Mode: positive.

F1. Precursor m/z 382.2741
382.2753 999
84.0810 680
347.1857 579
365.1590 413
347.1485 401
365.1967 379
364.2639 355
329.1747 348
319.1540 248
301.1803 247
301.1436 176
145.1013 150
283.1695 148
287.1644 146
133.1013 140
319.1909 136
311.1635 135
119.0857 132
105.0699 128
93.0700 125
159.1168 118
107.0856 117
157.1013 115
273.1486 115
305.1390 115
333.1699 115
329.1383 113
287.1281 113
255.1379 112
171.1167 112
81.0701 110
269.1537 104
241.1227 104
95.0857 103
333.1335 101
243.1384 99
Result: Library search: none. No formula scored well. Mass differences fit H2O to 364.2639. Fragments with one fitting formula: 171.1167 C13H15+, 159.1168 C12H15+, 157.1013 C12H13+, 119.0857 C9H11+, 107.0856 C8H11+, 105.0699 C8H9+, 95.0857 C7H11+, 93.0700 C7H9+, 84.0810 C5H10N+, 81.0701 C6H9+. Retention 410 s.

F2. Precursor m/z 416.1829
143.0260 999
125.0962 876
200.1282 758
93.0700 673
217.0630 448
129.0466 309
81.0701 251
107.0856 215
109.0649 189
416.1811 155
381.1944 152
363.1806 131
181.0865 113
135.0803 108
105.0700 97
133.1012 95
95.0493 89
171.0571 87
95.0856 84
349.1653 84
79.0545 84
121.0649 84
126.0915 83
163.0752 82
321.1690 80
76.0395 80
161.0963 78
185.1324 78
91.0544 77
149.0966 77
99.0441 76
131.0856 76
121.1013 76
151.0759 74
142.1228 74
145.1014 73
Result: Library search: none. Candidate ion formulas, none certain: C19H31NO7P+ 0.09. Fragments with one fitting formula: 151.0759 C9H11O2+, 149.0966 C10H13O+, 142.1228 C8H16NO+, 135.0803 C9H11O+, 131.0856 C10H11+, 126.0915 C7H12NO+, 125.0962 C8H13O+, 121.0649 C8H9O+, 109.0649 C7H9O+, 107.0856 C8H11+, 105.0700 C8H9+, 99.0441 C5H7O2+, 95.0856 C7H11+, 95.0493 C6H7O+, 93.0700 C7H9+, 91.0544 C7H7+, 81.0701 C6H9+, 79.0545 C6H7+, 76.0395 C2H6NO2+. Retention 410 s.

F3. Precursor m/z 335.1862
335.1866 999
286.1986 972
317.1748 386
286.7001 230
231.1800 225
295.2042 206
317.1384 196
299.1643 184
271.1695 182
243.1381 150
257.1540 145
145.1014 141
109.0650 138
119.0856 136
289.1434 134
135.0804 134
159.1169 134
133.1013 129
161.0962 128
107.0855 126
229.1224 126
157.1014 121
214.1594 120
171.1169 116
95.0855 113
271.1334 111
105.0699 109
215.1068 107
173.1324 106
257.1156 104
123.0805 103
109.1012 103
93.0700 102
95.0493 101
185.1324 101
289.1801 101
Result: Ion formula probably C19H27O5+. Retention 382 s.
Peak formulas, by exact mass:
93.0700: C7H9+
95.0493: C6H7O+
95.0855: C7H11+
105.0699: C8H9+
107.0855: C8H11+
109.0650: C7H9O+
109.1012: C8H13+
119.0856: C9H11+
123.0805: C8H11O+
135.0804: C9H11O+
157.1014: C12H13+ (loss of C7H14O5)
159.1169: C12H15+ (loss of C7H12O5)
161.0962: C11H13O+ (loss of C8H14O4)
171.1169: C13H15+ (loss of C6H12O5)
173.1324: C13H17+ (loss of C6H10O5)
185.1324: C14H17+ (loss of C5H10O5)
215.1068: C14H15O2+ (loss of C5H12O3)
229.1224: C15H17O2+ (loss of C4H10O3)
243.1381: C16H19O2+ (loss of C3H8O3)
257.1540: C17H21O2+ (loss of C2H6O3)
271.1334: C17H19O3+ (loss of C2H8O2)
271.1695: C18H23O2+ (loss of CH2O2 + H2O)
289.1434: C17H21O4+ (loss of C2H6O)
289.1801: C18H25O3+ (loss of CH2O2)
299.1643: C19H23O3+ (loss of 2 H2O)
317.1748: C19H25O4+ (loss of H2O)
335.1866: C19H27O5+ precursor

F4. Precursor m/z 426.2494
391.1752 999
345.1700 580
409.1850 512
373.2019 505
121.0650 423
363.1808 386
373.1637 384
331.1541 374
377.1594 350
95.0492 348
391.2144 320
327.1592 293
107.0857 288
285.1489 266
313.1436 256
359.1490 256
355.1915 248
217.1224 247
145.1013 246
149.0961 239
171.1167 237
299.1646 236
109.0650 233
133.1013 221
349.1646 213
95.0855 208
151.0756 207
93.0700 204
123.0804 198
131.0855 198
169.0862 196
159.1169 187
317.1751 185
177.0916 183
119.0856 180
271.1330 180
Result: Ion C22H36NO7+, likely [M+NH4]+ of C22H32O7; structure open. Retention 400 s.
Peak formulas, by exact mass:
93.0700: C7H9+
95.0492: C6H7O+
95.0855: C7H11+
107.0857: C8H11+
109.0650: C7H9O+
119.0856: C9H11+
121.0650: C8H9O+
123.0804: C8H11O+
131.0855: C10H11+
149.0961: C10H13O+
151.0756: C9H11O2+
159.1169: C12H15+
169.0862: C9H13O3+
171.1167: C13H15+
177.0916: C11H13O2+
217.1224: C14H17O2+
299.1646: C19H23O3+ (loss of C3H13NO4)
313.1436: C19H21O4+ (loss of C3H15NO3)
317.1751: C19H25O4+ (loss of C3H11NO3)
327.1592: C20H23O4+ (loss of C2H13NO3)
331.1541: C19H23O5+ (loss of C3H13NO2)
345.1700: C20H25O5+ (loss of C2H11NO2)
349.1646: C19H25O6+ (loss of C3H11NO)
355.1915: C22H27O4+ (loss of H9NO3)
363.1808: C20H27O6+ (loss of C2H9NO)
373.2019: C22H29O5+ (loss of 2 H2O + NH3)

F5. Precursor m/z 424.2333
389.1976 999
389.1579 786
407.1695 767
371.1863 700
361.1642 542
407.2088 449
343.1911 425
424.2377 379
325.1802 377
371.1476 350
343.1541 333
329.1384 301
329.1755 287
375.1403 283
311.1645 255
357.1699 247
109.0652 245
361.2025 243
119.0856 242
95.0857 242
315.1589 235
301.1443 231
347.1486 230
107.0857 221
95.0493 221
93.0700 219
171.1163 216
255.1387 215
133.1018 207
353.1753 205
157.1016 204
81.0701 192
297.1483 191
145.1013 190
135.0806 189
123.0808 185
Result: Ion C22H34NO7+, likely [M+NH4]+ of C22H30O7; structure open. Retention 403 s.
Peak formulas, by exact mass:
81.0701: C6H9+
93.0700: C7H9+
95.0493: C6H7O+
95.0857: C7H11+
107.0857: C8H11+
109.0652: C7H9O+
119.0856: C9H11+
123.0808: C8H11O+
135.0806: C9H11O+
157.1016: C12H13+
171.1163: C13H15+
297.1483: C19H21O3+ (loss of C3H13NO4)
311.1645: C20H23O3+ (loss of C2H11NO4)
315.1589: C19H23O4+ (loss of C3H11NO3)
325.1802: C21H25O3+ (loss of CH9NO4)
329.1384: C19H21O5+ (loss of C3H13NO2)
329.1755: C20H25O4+ (loss of C2H9NO3)
343.1541: C20H23O5+ (loss of C2H11NO2)
343.1911: C21H27O4+ (loss of CH7NO3)
347.1486: C19H23O6+ (loss of C3H11NO)
353.1753: C22H25O4+ (loss of H9NO3)
357.1699: C21H25O5+ (loss of CH9NO2)
361.1642: C20H25O6+ (loss of C2H9NO)
371.1863: C22H27O5+ (loss of 2 H2O + NH3)
424.2377: C22H34NO7+ precursor

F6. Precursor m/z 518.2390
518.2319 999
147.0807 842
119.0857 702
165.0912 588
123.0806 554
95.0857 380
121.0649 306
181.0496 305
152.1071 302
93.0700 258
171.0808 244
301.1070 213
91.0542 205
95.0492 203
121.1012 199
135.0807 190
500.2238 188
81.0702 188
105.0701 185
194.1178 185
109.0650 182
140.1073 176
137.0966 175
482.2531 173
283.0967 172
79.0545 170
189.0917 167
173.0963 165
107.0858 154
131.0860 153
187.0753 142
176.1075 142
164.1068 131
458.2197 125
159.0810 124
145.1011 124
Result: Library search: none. Candidate ion formulas, none certain: C27H36NO9+ 0.78. Assuming C27H36NO9+: fragments: 301.1070 C17H17O5+, 283.0967 C17H15O4+, 194.1178 C11H16NO2+, 189.0917 C12H13O2+, 187.0753 C12H11O2+, 181.0496 C9H9O4+, 176.1075 C11H14NO+, 173.0963 C12H13O+, 171.0808 C12H11O+, 165.0912 C10H13O2+, 164.1068 C10H14NO+, 159.0810 C11H11O+, 152.1071 C9H14NO+, 147.0807 C10H11O+, 137.0966 C9H13O+, 135.0807 C9H11O+, 131.0860 C10H11+, 123.0806 C8H11O+, 121.0649 C8H9O+, 119.0857 C9H11+, 109.0650 C7H9O+, 107.0858 C8H11+, 105.0701 C8H9+, 95.0857 C7H11+, 95.0492 C6H7O+, 93.0700 C7H9+, 91.0542 C7H7+, 81.0702 C6H9+, 79.0545 C6H7+. Retention 413 s.

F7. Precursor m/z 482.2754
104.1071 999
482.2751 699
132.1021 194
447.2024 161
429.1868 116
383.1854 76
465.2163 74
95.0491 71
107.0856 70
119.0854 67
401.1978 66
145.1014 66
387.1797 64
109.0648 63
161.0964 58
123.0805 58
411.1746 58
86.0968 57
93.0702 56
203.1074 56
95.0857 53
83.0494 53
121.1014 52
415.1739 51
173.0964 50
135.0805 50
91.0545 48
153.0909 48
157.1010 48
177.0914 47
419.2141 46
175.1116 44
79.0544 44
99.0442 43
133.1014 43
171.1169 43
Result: Ion formula probably C25H40NO8+. Retention 397 s.
Peak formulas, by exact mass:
79.0544: C6H7+
83.0494: C5H7O+
86.0968: C5H12N+
91.0545: C7H7+
93.0702: C7H9+
95.0491: C6H7O+
95.0857: C7H11+
99.0442: C5H7O2+
104.1071: C5H14NO+
107.0856: C8H11+
109.0648: C7H9O+
119.0854: C9H11+
123.0805: C8H11O+
132.1021: C6H14NO2+
135.0805: C9H11O+
153.0909: C9H13O2+
157.1010: C12H13+
161.0964: C11H13O+
171.1169: C13H15+
173.0964: C12H13O+
175.1116: C12H15O+
177.0914: C11H13O2+
203.1074: C13H15O2+
383.1854: C23H27O5+ (loss of C2H13NO3)
387.1797: C22H27O6+ (loss of C3H13NO2)
482.2751: C25H40NO8+ precursor

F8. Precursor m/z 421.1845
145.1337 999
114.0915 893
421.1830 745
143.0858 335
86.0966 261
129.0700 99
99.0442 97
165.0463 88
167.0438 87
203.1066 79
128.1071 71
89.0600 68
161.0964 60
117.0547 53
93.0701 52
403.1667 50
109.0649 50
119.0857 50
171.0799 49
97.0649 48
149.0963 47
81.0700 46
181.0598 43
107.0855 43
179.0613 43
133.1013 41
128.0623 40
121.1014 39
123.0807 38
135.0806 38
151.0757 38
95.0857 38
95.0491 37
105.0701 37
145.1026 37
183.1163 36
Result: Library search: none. No formula scored well. Fragments with one fitting formula: 145.1337 C7H17N2O+, 143.0858 C11H11+, 129.0700 C10H9+, 128.1071 C7H14NO+, 117.0547 C5H9O3+, 114.0915 C6H12NO+, 109.0649 C7H9O+, 99.0442 C5H7O2+, 93.0701 C7H9+, 89.0600 C4H9O2+, 86.0966 C5H12N+. Retention 394 s.

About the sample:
Source given for the study: Ocean Environmental Samples
Acquired on: Q Exactive
Method: Q Exactive
Data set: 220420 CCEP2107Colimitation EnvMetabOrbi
